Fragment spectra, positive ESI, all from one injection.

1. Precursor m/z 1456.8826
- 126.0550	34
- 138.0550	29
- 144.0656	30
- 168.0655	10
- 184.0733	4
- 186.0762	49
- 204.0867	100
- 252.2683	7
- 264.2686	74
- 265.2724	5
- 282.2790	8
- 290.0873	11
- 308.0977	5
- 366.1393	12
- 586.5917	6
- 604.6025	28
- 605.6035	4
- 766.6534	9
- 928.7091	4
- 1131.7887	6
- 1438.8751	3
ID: [M+H]+ of C71H129N3O27; a weak lead is CCCCCCCCCCCCCC=CC(O)C(COC1OC(CO)C(OC2OC(CO)C(OC3OC(CO)C(O)C(O)C3NC(C)=O)C(OC3(C(=O)O)CC(O)C(NC(=O)CO)C(C(O)C(O)CO)O3)C2O)C(O)C1O)NC(=O)CCCCCCCCCCCCCCCCCCCCC or something close to it. Likely class: Sphingolipids. Estimated probability 0.52. Eluted at 8.6 min.
Possible structures for C71H129N3O27 [M+H]+ (probability): 0.46 CCCCCCCCCCCCCC=CC(O)C(COC1OC(CO)C(OC2OC(CO)C(OC3OC(CO)C(O)C(O)C3NC(C)=O)C(OC3(C(=O)O)CC(O)C(NC(=O)CO)C(C(O)C(O)CO)O3)C2O)C(O)C1O)NC(=O)CCCCCCCCCCCCCCCCCCCCC; 0.54 something else
Peaks: m/z 126.0550 C6H8NO2+; m/z 138.0550 C7H8NO2+; m/z 144.0656 C6H10NO3+; m/z 168.0655 C8H10NO3+; m/z 186.0762 C8H12NO4+; m/z 204.0867 C8H14NO5+; m/z 252.2683 C17H34N+; m/z 264.2686 C18H34N+; m/z 282.2790 C18H36NO+; m/z 290.0873 C11H16NO8+; m/z 308.0977 C11H18NO9+; m/z 366.1393 C14H24NO10+; m/z 1131.7887 C60H111N2O17+

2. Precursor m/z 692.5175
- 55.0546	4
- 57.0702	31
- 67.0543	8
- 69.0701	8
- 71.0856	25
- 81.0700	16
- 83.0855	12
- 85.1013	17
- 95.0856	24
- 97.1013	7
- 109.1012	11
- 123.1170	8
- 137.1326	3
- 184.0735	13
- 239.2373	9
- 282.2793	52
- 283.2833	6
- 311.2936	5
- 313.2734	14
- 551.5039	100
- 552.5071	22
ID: By mass alone: 123.1170 C9H15+, 109.1012 C8H13+, 97.1013 C7H13+, 95.0856 C7H11+, 85.1013 C6H13+, 83.0855 C6H11+, 81.0700 C6H9+, 71.0856 C5H11+, 69.0701 C5H9+, 67.0543 C5H7+, 57.0702 C4H9+. No confident formula. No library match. Eluted at 8.6 min.

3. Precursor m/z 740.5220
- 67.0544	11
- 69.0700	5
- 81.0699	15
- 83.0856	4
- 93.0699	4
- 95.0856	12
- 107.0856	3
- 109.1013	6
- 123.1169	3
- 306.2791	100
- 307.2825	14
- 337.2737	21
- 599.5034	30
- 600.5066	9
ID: Ion C41H75NO8P+, likely [M+H]+ of C41H74NO8P; structure open. Likely class: Glycerophospholipids. Estimated probability 0.99. Eluted at 8.4 min.
Possible structures for C41H74NO8P [M+H]+ (probability): 0.30 LNAPE 18:2/N-18:2, CCCCCC=CCC=CCCCCCCCC(=O)NCCOP(=O)(O)OCC(O)COC(=O)CCCCCCCC=CCC=CCCCCC; 0.70 something else
Peaks: m/z 67.0544 C5H7+; m/z 69.0700 C5H9+; m/z 81.0699 C6H9+; m/z 83.0856 C6H11+; m/z 95.0856 C7H11+; m/z 109.1013 C8H13+; m/z 306.2791 C20H36NO+; m/z 337.2737 C21H37O3+; m/z 599.5034 C39H67O4+

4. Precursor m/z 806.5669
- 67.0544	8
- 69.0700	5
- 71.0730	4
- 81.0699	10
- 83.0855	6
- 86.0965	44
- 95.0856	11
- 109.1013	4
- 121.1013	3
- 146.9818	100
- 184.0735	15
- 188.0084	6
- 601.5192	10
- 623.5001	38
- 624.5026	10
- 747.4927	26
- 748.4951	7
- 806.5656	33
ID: Ion C44H82NNaO8P+, likely [M+Na]+ of C44H82NO8P; structure open. Likely class: Glycerophospholipids. Estimated probability 0.84. Eluted at 8.7 min.
Peaks: m/z 67.0544 C5H7+; m/z 69.0700 C5H9+; m/z 81.0699 C6H9+; m/z 83.0855 C6H11+; m/z 86.0965 C5H12N+; m/z 95.0856 C7H11+; m/z 109.1013 C8H13+; m/z 146.9818 C2H5NaO4P+; m/z 188.0084 C4H8NNaO4P+; m/z 747.4927 C41H73NaO8P+ (loss of C3H9N); m/z 806.5656 C44H82NNaO8P+ precursor

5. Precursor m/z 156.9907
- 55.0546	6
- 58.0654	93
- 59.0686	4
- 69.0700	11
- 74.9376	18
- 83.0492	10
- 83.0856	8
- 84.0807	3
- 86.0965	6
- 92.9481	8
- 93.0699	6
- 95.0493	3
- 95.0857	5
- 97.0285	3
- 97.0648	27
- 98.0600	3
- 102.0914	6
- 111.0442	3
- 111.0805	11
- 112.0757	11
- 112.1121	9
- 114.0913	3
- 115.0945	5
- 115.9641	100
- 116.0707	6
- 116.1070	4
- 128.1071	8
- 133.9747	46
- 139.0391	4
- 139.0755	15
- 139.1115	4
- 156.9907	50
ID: No confident formula. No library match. Eluted at 8.6 min.

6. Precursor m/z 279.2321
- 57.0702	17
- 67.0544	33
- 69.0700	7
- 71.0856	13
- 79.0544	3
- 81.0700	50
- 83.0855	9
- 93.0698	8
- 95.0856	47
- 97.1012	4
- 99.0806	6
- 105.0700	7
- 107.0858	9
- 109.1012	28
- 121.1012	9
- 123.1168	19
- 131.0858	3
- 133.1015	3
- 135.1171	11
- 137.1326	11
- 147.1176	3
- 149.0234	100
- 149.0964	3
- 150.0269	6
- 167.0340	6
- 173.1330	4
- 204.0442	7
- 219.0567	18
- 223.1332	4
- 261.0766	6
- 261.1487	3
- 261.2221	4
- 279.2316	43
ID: The ion is C18H31O2+. Likely class: Fatty Acyls. Estimated probability 1.00. Eluted at 8.5 min.
Peaks: m/z 57.0702 C4H9+; m/z 67.0544 C5H7+; m/z 69.0700 C5H9+; m/z 71.0856 C5H11+; m/z 81.0700 C6H9+; m/z 83.0855 C6H11+; m/z 93.0698 C7H9+; m/z 95.0856 C7H11+; m/z 99.0806 C6H11O+; m/z 105.0700 C8H9+; m/z 107.0858 C8H11+; m/z 109.1012 C8H13+; m/z 121.1012 C9H13+; m/z 123.1168 C9H15+; m/z 135.1171 C10H15+; m/z 137.1326 C10H17+; m/z 279.2316 C18H31O2+ precursor

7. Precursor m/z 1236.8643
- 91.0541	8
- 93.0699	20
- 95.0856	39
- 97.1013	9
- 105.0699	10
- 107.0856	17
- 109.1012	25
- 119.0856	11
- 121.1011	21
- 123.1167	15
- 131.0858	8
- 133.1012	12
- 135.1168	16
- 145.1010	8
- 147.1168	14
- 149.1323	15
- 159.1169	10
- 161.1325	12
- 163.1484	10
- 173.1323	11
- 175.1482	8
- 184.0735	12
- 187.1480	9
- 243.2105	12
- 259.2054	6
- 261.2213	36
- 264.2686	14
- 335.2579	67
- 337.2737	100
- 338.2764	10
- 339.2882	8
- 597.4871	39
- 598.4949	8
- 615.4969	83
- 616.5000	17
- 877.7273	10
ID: By mass alone: 173.1323 C13H17+, 163.1484 C12H19+, 161.1325 C12H17+, 159.1169 C12H15+, 149.1323 C11H17+, 147.1168 C11H15+, 145.1010 C11H13+, 135.1168 C10H15+, 133.1012 C10H13+, 131.0858 C10H11+, 123.1167 C9H15+, 121.1011 C9H13+, 119.0856 C9H11+, 109.1012 C8H13+, 107.0856 C8H11+, 105.0699 C8H9+, 97.1013 C7H13+, 95.0856 C7H11+, 93.0699 C7H9+, 91.0541 C7H7+. No confident formula. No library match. Eluted at 8.4 min.

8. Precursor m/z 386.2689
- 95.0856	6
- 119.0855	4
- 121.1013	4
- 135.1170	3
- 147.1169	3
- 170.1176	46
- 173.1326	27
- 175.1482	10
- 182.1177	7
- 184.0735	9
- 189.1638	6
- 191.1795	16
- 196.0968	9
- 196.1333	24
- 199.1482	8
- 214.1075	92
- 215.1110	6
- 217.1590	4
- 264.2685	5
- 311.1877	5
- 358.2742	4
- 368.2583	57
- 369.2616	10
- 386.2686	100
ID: Ion C24H36NO3+, likely [M+H]+ of C24H35NO3; structure open. Estimated probability 0.92. Eluted at 8.6 min.
Peaks: m/z 95.0856 C7H11+; m/z 119.0855 C9H11+; m/z 170.1176 C9H16NO2+; m/z 173.1326 C13H17+; m/z 175.1482 C13H19+; m/z 182.1177 C10H16NO2+; m/z 189.1638 C14H21+; m/z 191.1795 C14H23+; m/z 196.0968 C10H14NO3+; m/z 196.1333 C11H18NO2+; m/z 199.1482 C15H19+; m/z 217.1590 C15H21O+; m/z 358.2742 C23H36NO2+ (loss of CO); m/z 368.2583 C24H34NO2+ (loss of H2O); m/z 386.2686 C24H36NO3+ precursor

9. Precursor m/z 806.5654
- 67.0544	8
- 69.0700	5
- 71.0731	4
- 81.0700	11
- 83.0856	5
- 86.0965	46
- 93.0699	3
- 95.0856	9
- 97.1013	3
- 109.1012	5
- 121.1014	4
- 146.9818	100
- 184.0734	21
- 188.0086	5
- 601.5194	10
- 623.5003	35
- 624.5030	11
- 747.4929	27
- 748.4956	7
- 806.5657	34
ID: Ion C44H82NNaO8P+, likely [M+Na]+ of C44H82NO8P; structure open. Likely class: Glycerophospholipids. Estimated probability 0.84. Eluted at 8.4 min.
Peaks: m/z 67.0544 C5H7+; m/z 69.0700 C5H9+; m/z 81.0700 C6H9+; m/z 83.0856 C6H11+; m/z 86.0965 C5H12N+; m/z 95.0856 C7H11+; m/z 109.1012 C8H13+; m/z 146.9818 C2H5NaO4P+; m/z 188.0086 C4H8NNaO4P+; m/z 747.4929 C41H73NaO8P+ (loss of C3H9N); m/z 806.5657 C44H82NNaO8P+ precursor

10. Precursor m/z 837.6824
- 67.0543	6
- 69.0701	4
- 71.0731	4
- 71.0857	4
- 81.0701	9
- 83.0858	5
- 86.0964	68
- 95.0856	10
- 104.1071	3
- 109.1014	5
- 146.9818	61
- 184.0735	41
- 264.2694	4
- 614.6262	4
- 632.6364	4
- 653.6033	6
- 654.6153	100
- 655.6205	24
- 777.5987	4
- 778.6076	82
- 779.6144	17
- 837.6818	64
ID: Ion C47H95N2NaO6P+, likely [M+Na]+ of C47H95N2O6P; structure open. This scan alone may not settle the call. Estimated probability 0.77. Eluted at 8.8 min.
Peaks: m/z 67.0543 C5H7+; m/z 69.0701 C5H9+; m/z 71.0857 C5H11+; m/z 81.0701 C6H9+; m/z 83.0858 C6H11+; m/z 86.0964 C5H12N+; m/z 95.0856 C7H11+; m/z 109.1014 C8H13+; m/z 146.9818 C2H5NaO4P+; m/z 654.6153 C42H81NNaO2+; m/z 778.6076 C44H86NNaO6P+ (loss of C3H9N); m/z 837.6818 C47H95N2NaO6P+ precursor

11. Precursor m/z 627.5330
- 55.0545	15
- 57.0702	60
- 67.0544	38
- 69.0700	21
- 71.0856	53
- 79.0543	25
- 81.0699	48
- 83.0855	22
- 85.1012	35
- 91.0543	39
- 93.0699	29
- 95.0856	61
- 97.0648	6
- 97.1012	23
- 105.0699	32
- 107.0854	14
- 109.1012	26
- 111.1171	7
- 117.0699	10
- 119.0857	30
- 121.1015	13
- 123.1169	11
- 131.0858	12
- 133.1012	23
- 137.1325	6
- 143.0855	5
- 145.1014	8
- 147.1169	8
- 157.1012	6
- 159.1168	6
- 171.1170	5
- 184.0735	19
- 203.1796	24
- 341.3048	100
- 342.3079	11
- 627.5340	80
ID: Ion formula probably C41H71O4+. Estimated probability 0.51. Eluted at 8.5 min.
Peaks: m/z 55.0545 C4H7+; m/z 57.0702 C4H9+; m/z 67.0544 C5H7+; m/z 69.0700 C5H9+; m/z 71.0856 C5H11+; m/z 79.0543 C6H7+; m/z 81.0699 C6H9+; m/z 83.0855 C6H11+; m/z 85.1012 C6H13+; m/z 91.0543 C7H7+; m/z 93.0699 C7H9+; m/z 95.0856 C7H11+; m/z 97.0648 C6H9O+; m/z 97.1012 C7H13+; m/z 105.0699 C8H9+; m/z 107.0854 C8H11+; m/z 109.1012 C8H13+; m/z 111.1171 C8H15+; m/z 117.0699 C9H9+; m/z 119.0857 C9H11+; m/z 121.1015 C9H13+; m/z 123.1169 C9H15+; m/z 131.0858 C10H11+; m/z 133.1012 C10H13+; m/z 137.1325 C10H17+; m/z 143.0855 C11H11+; m/z 145.1014 C11H13+; m/z 147.1169 C11H15+; m/z 157.1012 C12H13+; m/z 159.1168 C12H15+; m/z 171.1170 C13H15+; m/z 184.0735 C9H12O4+•; m/z 203.1796 C15H23+; m/z 341.3048 C21H41O3+; m/z 627.5340 C41H71O4+ precursor

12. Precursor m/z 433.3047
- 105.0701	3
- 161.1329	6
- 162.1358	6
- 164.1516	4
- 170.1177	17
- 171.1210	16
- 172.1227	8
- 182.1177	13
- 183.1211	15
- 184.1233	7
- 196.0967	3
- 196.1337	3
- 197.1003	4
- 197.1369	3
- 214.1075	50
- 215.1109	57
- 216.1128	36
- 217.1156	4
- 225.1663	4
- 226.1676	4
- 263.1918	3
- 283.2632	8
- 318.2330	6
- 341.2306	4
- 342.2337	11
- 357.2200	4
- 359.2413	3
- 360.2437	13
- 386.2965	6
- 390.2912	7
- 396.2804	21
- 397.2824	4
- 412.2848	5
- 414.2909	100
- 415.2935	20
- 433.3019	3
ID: By mass alone: 170.1177 C9H16NO2+, 161.1329 C12H17+. No confident formula. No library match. Eluted at 8.4 min.

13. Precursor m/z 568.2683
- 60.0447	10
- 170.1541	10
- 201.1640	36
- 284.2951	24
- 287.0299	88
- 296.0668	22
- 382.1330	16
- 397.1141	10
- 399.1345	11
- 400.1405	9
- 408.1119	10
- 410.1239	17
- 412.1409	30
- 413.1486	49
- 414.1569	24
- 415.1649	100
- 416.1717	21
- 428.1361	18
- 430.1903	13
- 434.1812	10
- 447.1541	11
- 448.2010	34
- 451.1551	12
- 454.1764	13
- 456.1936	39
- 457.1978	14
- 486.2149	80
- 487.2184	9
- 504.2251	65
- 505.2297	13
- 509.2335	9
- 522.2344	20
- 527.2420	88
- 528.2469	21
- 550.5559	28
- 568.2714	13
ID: By mass alone: 170.1541 C10H20NO+, 60.0447 C2H6NO+. No confident formula. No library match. Eluted at 8.4 min.

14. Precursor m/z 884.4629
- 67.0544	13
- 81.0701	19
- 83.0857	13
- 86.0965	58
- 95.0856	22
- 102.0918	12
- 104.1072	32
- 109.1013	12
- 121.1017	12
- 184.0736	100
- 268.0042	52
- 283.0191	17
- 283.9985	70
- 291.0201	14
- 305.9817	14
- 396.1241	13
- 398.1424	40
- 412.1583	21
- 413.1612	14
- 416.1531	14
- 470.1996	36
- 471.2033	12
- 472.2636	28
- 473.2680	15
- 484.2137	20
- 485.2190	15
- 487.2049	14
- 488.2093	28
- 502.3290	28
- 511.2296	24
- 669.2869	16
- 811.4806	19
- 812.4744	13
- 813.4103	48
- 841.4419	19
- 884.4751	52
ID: By mass alone: 121.1017 C9H13+, 109.1013 C8H13+, 104.1072 C5H14NO+, 102.0918 C5H12NO+, 95.0856 C7H11+, 86.0965 C5H12N+, 83.0857 C6H11+, 81.0701 C6H9+, 67.0544 C5H7+. No confident formula. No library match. Eluted at 8.8 min.

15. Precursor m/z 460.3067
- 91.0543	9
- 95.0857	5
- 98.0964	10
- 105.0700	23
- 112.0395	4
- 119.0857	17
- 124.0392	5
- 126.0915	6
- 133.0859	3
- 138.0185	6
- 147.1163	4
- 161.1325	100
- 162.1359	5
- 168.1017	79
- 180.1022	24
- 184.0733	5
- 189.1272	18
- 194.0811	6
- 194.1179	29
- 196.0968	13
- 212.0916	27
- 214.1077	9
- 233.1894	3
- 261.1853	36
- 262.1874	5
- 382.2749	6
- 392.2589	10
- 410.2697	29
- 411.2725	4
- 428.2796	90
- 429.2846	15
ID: Ion C27H42NO5+, likely [M+H]+ of C27H41NO5; structure open. Estimated probability 0.88. Eluted at 8.6 min.
Peaks: m/z 91.0543 C7H7+; m/z 95.0857 C7H11+; m/z 98.0964 C6H12N+; m/z 105.0700 C8H9+; m/z 119.0857 C9H11+; m/z 124.0392 C6H6NO2+; m/z 126.0915 C7H12NO+; m/z 138.0185 C6H4NO3+; m/z 147.1163 C11H15+; m/z 161.1325 C12H17+; m/z 168.1017 C9H14NO2+; m/z 180.1022 C10H14NO2+; m/z 189.1272 C13H17O+; m/z 194.0811 C10H12NO3+; m/z 194.1179 C11H16NO2+; m/z 196.0968 C10H14NO3+; m/z 212.0916 C10H14NO4+; m/z 214.1077 C10H16NO4+; m/z 261.1853 C17H25O2+; m/z 382.2749 C25H36NO2+ (loss of C2H6O3); m/z 392.2589 C26H34NO2+ (loss of CH8O3); m/z 410.2697 C26H36NO3+ (loss of CH6O2); m/z 428.2796 C26H38NO4+ (loss of CH4O)

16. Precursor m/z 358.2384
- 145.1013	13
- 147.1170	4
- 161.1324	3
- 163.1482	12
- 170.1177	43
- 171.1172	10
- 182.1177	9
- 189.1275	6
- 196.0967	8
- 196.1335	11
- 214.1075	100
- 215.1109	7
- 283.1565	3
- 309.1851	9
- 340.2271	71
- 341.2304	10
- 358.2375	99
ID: Mass differences fit H2O to 340.2271. By mass alone: 171.1172 C13H15+, 170.1177 C9H16NO2+, 163.1482 C12H19+, 145.1013 C11H13+. No confident formula. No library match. Eluted at 8.4 min.

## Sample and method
Mass spectrometer: Q Exactive
Run type: blank
Method: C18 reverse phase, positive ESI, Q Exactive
Data set: Chemical and Genetic Fungal Diversity
